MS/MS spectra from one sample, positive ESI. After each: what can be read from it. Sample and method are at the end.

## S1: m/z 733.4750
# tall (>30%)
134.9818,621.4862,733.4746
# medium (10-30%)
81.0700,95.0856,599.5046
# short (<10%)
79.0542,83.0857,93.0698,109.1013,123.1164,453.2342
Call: Ion formula probably C40H71NaO8P+. Class: Glycerophospholipids. Elutes at 7.7 min.
Peaks: m/z 79.0542 C6H7+; m/z 81.0700 C6H9+; m/z 83.0857 C6H11+; m/z 93.0698 C7H9+; m/z 95.0856 C7H11+; m/z 109.1013 C8H13+; m/z 123.1164 C9H15+; m/z 134.9818 CH5NaO4P+; m/z 733.4746 precursor

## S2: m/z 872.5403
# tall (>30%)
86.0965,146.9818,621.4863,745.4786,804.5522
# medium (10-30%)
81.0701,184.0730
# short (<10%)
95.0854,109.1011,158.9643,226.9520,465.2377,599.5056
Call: By mass alone: 109.1011 C8H13+, 95.0854 C7H11+, 86.0965 C5H12N+, 81.0701 C6H9+. No confident formula. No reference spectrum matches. Elutes at 7.7 min.

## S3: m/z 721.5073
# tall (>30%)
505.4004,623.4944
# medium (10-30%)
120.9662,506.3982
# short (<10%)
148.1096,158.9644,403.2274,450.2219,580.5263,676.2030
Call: Ion formula probably C44H70N2O4P+. This ion alone may not settle the call. Elutes at 7.7 min.

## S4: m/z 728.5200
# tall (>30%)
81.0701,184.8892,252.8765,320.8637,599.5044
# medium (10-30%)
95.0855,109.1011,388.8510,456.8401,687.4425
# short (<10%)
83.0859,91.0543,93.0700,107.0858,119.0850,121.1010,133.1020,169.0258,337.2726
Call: Ion formula probably C40H75NO8P+. Much of the strong signal is not assigned to this ion. Elutes at 7.7 min.

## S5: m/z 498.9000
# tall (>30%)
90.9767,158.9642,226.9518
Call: Reads as salt cluster ion (C7H3O10F6Na6+). Elutes at 7.7 min.

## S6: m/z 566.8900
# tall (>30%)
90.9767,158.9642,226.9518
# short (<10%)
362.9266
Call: Reads as inorganic or metal-containing ion. Elutes at 7.7 min.

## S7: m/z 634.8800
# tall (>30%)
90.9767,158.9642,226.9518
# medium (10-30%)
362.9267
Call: Reads as inorganic or metal-containing ion. Elutes at 7.7 min.

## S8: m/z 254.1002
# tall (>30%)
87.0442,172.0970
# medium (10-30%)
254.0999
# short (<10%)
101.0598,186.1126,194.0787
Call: [M+Na]+ of C10H17NO5; best candidate, uncertain: 2-[acetyl(2-acetyloxyethyl)amino]ethyl acetate, CC(=O)OCCN(CCOC(C)=O)C(C)=O. Class: Carboxylic acids and derivatives. Elutes at 7.7 min.
Ranked candidates for C10H17NO5 [M+Na]+: 2-[acetyl(2-acetyloxyethyl)amino]ethyl acetate, CC(=O)OCCN(CCOC(C)=O)C(C)=O 0.65; not listed 0.35
Peaks: m/z 87.0442 C4H7O2+ (loss of C6H10NNaO3); m/z 101.0598 C5H9O2+ (loss of C5H8NNaO3); m/z 172.0970 C8H14NO3+ (loss of C2H3NaO2); m/z 186.1126 C9H16NO3+ (loss of CHNaO2); m/z 194.0787 C8H13NNaO3+ (loss of C2H4O2); m/z 254.0999 precursor

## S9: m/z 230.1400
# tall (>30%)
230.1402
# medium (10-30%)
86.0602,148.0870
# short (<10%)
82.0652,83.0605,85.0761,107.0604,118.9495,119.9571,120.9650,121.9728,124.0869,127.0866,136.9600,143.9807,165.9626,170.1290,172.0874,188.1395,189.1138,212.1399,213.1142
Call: Ion formula probably C12H16N5+. Elutes at 7.7 min.

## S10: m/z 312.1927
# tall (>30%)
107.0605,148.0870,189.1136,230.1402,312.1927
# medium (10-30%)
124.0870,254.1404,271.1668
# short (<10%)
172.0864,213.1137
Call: By mass alone: 107.0605 C6H7N2+. No confident formula. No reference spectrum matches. Elutes at 7.7 min.

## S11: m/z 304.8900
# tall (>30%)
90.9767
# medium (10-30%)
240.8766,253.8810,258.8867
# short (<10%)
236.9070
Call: Reads as inorganic or metal-containing ion. Elutes at 7.8 min.

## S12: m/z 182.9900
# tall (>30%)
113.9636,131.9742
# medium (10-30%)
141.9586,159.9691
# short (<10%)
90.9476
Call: Reads as inorganic or metal-containing ion. Elutes at 7.8 min.

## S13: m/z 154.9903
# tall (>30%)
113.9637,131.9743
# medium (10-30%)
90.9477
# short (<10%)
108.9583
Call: Reads as inorganic or metal-containing ion. Elutes at 7.8 min.

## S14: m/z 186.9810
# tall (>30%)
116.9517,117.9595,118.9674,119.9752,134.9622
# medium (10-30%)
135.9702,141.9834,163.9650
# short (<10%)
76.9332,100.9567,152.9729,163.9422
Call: Reads as inorganic or metal-containing ion. Elutes at 7.8 min.

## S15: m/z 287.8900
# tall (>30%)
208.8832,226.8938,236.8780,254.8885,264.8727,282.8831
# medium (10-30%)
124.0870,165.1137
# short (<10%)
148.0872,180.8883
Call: Reads as inorganic or metal-containing ion. Elutes at 7.8 min.

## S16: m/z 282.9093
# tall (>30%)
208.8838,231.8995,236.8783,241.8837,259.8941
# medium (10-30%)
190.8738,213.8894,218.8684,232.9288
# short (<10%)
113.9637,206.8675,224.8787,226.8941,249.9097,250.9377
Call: Reads as inorganic or metal-containing ion. Elutes at 7.8 min.

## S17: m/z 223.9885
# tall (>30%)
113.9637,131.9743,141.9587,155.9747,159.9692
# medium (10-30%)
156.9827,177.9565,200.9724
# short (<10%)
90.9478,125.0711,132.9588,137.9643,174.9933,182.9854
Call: Reads as inorganic or metal-containing ion. Elutes at 7.8 min.

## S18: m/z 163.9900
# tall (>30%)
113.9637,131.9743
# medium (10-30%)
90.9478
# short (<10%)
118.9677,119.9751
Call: Reads as inorganic or metal-containing ion. Elutes at 7.8 min.

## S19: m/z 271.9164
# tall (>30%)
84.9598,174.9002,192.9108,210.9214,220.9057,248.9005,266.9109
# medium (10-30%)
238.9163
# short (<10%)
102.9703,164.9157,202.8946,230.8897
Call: Reads as inorganic or metal-containing ion. Elutes at 7.8 min.

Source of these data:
Sample origin: Zea mays
Mass spectrometer: Q-Exactive
Study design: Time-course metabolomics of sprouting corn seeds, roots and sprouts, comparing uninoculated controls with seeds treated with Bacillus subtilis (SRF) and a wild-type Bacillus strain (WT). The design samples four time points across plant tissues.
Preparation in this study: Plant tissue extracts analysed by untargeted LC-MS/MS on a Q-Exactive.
Run details: material: root; time: time point T3; treatment: uninoculated control
Title: Corn Time Laps II
Accession: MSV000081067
